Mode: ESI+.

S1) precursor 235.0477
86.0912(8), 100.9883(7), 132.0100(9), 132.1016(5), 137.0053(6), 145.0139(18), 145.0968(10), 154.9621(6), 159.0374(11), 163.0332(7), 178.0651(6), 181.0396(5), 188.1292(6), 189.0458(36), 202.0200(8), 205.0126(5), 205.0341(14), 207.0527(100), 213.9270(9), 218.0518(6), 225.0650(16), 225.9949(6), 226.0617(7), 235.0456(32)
Likely metal adduct ion. This scan alone may not settle the call. Observed at 0.5 min.

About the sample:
Species: Homo sapiens
Mass spectrometer: maXis
Sample: material: skin; clinical group: healthy
Dataset: DrugMetabolism
Accession: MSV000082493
